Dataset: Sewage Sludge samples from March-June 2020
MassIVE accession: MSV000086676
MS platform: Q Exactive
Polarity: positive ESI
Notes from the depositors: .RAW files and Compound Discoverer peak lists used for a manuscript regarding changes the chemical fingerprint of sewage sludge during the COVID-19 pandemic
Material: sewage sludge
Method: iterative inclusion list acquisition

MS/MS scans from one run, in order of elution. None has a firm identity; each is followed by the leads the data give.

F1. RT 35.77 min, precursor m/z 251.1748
55.0552,6 <C4H7+>
57.0344,10 <C3H5O+>
57.0708,26 <C4H9+>
67.0551,17 <C5H7+>
69.0708,11 <C5H9+>
71.0862,12 <C5H11+>
81.0705,23 <C6H9+>
83.0862,5 <C6H11+>
92.0119,6
95.0861,36 <C7H11+>
109.1015,20 <C8H13+>
121.1013,8 <C9H13+>
136.0753,6 <C8H10NO+>
159.0921,6
163.0865,46 <C9H11N2O+ (loss of C5H12O)>
169.1586,36 <C11H21O+ (loss of C3H2N2O)>
233.1655,38 <C14H21N2O+ (loss of H2O)>
251.1751,100 <C14H23N2O2+ (precursor)>
Assignment: Best ion formula, uncertain: C14H23N2O2+. Estimated probability 0.83.

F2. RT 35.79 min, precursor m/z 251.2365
57.0343,30 <C3H5O+>
57.0708,62 <C4H9+>
67.0550,62 <C5H7+>
69.0706,24 <C5H9+>
71.0863,27 <C5H11+>
81.0705,66 <C6H9+>
83.0863,13 <C6H11+>
95.0860,83 <C7H11+>
107.0859,16 <C8H11+>
109.1014,47 <C8H13+>
123.1165,14 <C9H15+>
133.0884,15
136.0755,20
160.0991,13
163.0865,85
169.1583,67 <C11H21O+ (loss of C6H10)>
233.1654,79
251.2362,100 <C17H31O+ (precursor)>
Assignment: C17H31O+; most likely C17H30O as [M+H]+. No structure assigned. Likely class: Organooxygen compounds. Estimated probability 0.79.
Chance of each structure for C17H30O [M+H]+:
  CCCCCCCCC(=O)C=CC1CCCCC1 (in silico): 0.11
  something else: 0.89

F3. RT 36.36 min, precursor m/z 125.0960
55.0188,17 <C3H3O+ (loss of C5H10)>
55.0552,95 <C4H7+ (loss of C4H6O)>
55.9353,11
57.9356,6
67.0549,13 <C5H7+ (loss of C3H6O)>
69.0343,8 <C4H5O+ (loss of C4H8)>
69.0707,49 <C5H9+ (loss of C3H4O)>
79.0549,22 <C6H7+ (loss of C2H6O)>
81.0705,27 <C6H9+ (loss of C2H4O)>
83.0499,31 <C5H7O+ (loss of C3H6)>
83.0863,16 <C6H11+ (loss of C2H2O)>
92.9486,5
97.0655,7 <C6H9O+ (loss of C2H4)>
97.1017,35 <C7H13+ (loss of CO)>
107.0861,20 <C8H11+ (loss of H2O)>
115.9641,13
116.9721,37
125.0970,100 <C8H13O+ (precursor)>
Assignment: C8H13O+; most likely C8H12O as [M+H]+. No structure assigned. Estimated probability 0.76.
